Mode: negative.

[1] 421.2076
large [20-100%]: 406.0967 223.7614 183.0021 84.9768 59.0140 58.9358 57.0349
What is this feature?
Tentative composition C19H33O10-. This scan alone may not settle the call. Much of the strong signal is not assigned to this ion. The spectrum may be mixed. It comes off at 1020 s. CE 30.

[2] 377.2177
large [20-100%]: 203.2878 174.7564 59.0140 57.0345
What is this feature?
The ion is C18H33O8-. This scan alone may not settle the call. The spectrum may be mixed. It comes off at 1016 s. CE 30.
Fragment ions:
- m/z 59.0140 C2H3O2-
- m/z 57.0345 C3H5O-

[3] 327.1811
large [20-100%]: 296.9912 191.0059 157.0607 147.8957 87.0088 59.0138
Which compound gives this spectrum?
Tentative composition C17H27O6-. The spectrum may be mixed. It comes off at 1019 s. CE 30.

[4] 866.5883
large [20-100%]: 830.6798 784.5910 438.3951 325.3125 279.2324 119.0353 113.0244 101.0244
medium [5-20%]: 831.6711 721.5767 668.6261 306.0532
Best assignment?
Not annotated. The spectrum may be mixed. It comes off at 1017 s. CE 30.

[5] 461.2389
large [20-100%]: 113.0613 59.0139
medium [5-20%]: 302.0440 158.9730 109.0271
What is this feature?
Tentative composition C22H37O10-. The spectrum may be mixed. It comes off at 1017 s. CE 30.
Fragment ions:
- m/z 113.0613 C6H9O2-
- m/z 59.0139 C2H3O2-

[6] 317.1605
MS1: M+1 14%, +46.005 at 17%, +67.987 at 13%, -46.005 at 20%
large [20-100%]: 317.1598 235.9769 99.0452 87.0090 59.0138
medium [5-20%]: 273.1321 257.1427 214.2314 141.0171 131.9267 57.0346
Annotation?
Tentative composition C15H25O7-. It comes off at 1022 s. CE 30.
Fragment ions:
- m/z 317.1598 C15H25O7- precursor
- m/z 99.0452 C5H7O2-
- m/z 87.0090 C3H3O3-
- m/z 59.0138 C2H3O2-
- m/z 57.0346 C3H5O-

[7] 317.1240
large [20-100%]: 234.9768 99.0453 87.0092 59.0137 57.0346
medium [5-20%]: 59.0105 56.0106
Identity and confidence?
The ion is C14H21O8-. This scan alone may not settle the call. The spectrum may be mixed. It comes off at 1020 s. CE 30.
Fragment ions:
- m/z 99.0453 C5H7O2-
- m/z 87.0092 C3H3O3-
- m/z 59.0137 C2H3O2-
- m/z 57.0346 C3H5O-

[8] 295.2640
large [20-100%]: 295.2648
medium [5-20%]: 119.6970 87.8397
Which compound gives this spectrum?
Tentative composition C19H35O2-. May be an in-source fragment. The spectrum may be mixed. It comes off at 1016 s. CE 30.

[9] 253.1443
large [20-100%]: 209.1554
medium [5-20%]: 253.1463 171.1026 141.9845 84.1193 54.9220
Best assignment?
C14H21O4-; most likely C14H22O4 as [M-H]-. No structure assigned. The spectrum may be mixed. It comes off at 1019 s. CE 30.
Fragment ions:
- m/z 253.1463 C14H21O4- precursor
- m/z 209.1554 C13H21O2-
- m/z 171.1026 C9H15O3-
Possible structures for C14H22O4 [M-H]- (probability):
- C=C1C(=O)OC(CCCCCCCC)C1C(=O)O, p=0.26
- 4-methyl-2-octyl-5-oxo-2H-furan-3-carboxylic acid, CCCCCCCCC1OC(=O)C(C)=C1C(=O)O, p=0.04
- other, p=0.70

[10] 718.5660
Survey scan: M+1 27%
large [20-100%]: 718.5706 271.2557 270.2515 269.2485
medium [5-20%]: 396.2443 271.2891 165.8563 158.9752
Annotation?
Tentative composition C40H79NO7P-. What was isolated is the M+2 isotope of that ion. It comes off at 1020 s. CE 30.

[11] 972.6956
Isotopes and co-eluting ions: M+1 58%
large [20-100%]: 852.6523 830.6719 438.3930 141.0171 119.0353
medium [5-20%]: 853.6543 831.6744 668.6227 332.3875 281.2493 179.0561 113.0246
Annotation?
No confident match or formula. It comes off at 1018 s. CE 30.

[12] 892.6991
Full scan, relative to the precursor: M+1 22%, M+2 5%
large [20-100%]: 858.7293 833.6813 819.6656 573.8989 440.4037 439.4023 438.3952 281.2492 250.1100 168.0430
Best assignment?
Tentative composition C49H96NO12-. What was isolated is the M+2 isotope of that ion. It comes off at 1017 s. CE 30.

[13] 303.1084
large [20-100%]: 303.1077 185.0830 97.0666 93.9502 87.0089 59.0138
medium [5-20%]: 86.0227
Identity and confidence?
Tentative composition C13H19O8-. The spectrum may be mixed. It comes off at 1019 s. CE 30.
Fragment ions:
- m/z 303.1077 C13H19O8- precursor
- m/z 97.0666 C6H9O-
- m/z 87.0089 C3H3O3-
- m/z 59.0138 C2H3O2-

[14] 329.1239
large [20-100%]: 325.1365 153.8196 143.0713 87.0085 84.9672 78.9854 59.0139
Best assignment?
Tentative composition C15H21O8-. This scan alone may not settle the call. The spectrum may be mixed. It comes off at 1022 s. CE 30.
Fragment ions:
- m/z 143.0713 C7H11O3-
- m/z 87.0085 C3H3O3-
- m/z 59.0139 C2H3O2-

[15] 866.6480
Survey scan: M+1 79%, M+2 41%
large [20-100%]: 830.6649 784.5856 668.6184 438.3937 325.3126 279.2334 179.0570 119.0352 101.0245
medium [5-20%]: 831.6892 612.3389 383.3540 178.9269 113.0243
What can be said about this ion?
The ion is C47H93ClNO10-. It comes off at 1018 s. CE 30.

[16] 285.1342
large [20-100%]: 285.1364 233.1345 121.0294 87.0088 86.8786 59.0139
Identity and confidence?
Tentative composition C14H21O6-. The spectrum may be mixed. It comes off at 1019 s. CE 30.
Fragment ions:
- m/z 285.1364 C14H21O6- precursor
- m/z 121.0294 C7H5O2-
- m/z 87.0088 C3H3O3-
- m/z 59.0139 C2H3O2-

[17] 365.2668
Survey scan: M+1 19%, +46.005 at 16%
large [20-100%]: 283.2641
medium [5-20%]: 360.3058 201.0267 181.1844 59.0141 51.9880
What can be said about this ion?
Formula candidates: C20H36F3O2-, score 0.09. It comes off at 1020 s. CE 30.

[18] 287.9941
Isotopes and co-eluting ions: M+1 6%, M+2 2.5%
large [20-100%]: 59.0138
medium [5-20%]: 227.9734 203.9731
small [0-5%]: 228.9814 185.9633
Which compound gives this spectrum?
Formula candidates: C8H8N3O5P2-, score 0.70; C6H11NO8PS-, score 0.17. Top candidate: [M-H]- of C8H9N3O5P2. Under C8H8N3O5P2-: fragment formulas: 227.9734 C6H4N3O3P2-, 203.9731 C4H4N3O3P2-, 59.0138 C2H3O2-. Mass differences fit C2H4O2 to 227.9734. It comes off at 1021 s. CE 30.

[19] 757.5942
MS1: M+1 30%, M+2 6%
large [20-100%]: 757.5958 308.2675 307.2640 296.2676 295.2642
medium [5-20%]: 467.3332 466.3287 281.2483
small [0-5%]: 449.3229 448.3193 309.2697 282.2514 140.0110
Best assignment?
[M-H]- of PE O-38:2, C43H84NO7P. What was isolated is the M+1 isotope of that ion. It comes off at 1019 s. CE 30.

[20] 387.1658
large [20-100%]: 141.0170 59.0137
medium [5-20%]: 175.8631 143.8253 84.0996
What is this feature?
Tentative composition C18H27O9-. The spectrum may be mixed. It comes off at 1023 s. CE 30.

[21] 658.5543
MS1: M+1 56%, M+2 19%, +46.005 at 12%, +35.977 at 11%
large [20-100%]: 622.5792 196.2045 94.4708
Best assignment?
The ion is C39H77ClNO4-. This ion alone may not settle the call. Much of the strong signal is not assigned to this ion. It comes off at 1020 s. CE 30.

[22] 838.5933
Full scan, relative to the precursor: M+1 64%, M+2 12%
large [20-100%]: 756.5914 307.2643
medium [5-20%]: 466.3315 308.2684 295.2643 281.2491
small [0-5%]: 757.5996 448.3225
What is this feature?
Tentatively the lipid PC O-38:5 (C46H84NO7P, [M+HCOO]-). It comes off at 1020 s. CE 30.
Fragment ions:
- m/z 756.5914 C43H83NO7P-
- m/z 466.3315 C23H49NO6P-
- m/z 307.2643 C20H35O2-
- m/z 295.2643 C19H35O2-
- m/z 281.2491 C18H33O2-

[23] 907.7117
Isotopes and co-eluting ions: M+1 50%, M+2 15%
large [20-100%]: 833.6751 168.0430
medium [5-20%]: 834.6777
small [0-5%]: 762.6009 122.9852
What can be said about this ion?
C49H100N2O10P-; most likely C47H97N2O8P as [M+CH3COO]-. No structure assigned. Class: Sphingolipids. It comes off at 1018 s. CE 30.
Fragment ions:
- m/z 833.6751 C46H94N2O8P-
- m/z 168.0430 C4H11NO4P-

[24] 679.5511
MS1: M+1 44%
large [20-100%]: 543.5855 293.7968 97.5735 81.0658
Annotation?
Tentative composition C41H75O7-. Much of the strong signal is not assigned to this ion. It comes off at 1020 s. CE 30.

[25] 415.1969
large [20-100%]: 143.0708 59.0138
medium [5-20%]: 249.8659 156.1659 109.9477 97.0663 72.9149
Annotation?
Tentative composition C20H31O9-. This scan alone may not settle the call. The spectrum may be mixed. It comes off at 1022 s. CE 30.
Fragment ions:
- m/z 143.0708 C7H11O3-
- m/z 97.0663 C6H9O-
- m/z 59.0138 C2H3O2-

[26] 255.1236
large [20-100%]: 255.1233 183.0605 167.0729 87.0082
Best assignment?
Tentative composition C13H19O5-. The spectrum may be mixed. It comes off at 1022 s. CE 30.

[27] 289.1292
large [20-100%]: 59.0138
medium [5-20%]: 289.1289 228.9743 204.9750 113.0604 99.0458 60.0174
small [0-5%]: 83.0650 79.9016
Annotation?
The ion is C13H21O7-. This scan alone may not settle the call. The spectrum may be mixed. It comes off at 1018 s. CE 30.
Fragment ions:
- m/z 289.1289 C13H21O7- precursor
- m/z 113.0604 C6H9O2-
- m/z 99.0458 C5H7O2-
- m/z 59.0138 C2H3O2-

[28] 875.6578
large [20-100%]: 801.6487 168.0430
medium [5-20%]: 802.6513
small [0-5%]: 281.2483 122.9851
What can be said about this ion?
The ion is C48H93NO10P-. What was isolated is the M+1 isotope of that ion. The spectrum may be mixed. It comes off at 1017 s. CE 30.

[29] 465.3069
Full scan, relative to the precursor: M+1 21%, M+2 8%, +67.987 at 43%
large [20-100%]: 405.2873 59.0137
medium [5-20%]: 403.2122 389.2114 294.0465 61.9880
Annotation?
Formula candidates: C24H41N4O5-, score 0.09. Mass differences fit C2H4O2 to 405.2873. It comes off at 1020 s. CE 30.

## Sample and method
Organism or sample type: Caenorhabditis elegans
MS platform: Thermo Orbitrap ID-X Tribrid
Study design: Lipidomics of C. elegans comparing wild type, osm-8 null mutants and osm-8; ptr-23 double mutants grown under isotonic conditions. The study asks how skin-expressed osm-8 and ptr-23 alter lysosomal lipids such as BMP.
This injection: time: day 1 adult; medium: NGM plates with OP50, 51 mM NaCl; genotype: osm-8(dr170) ptr-23(dr180) double mutant; material: whole worms (day 1 adults); method: negative mode lipidomics, C18
Dataset: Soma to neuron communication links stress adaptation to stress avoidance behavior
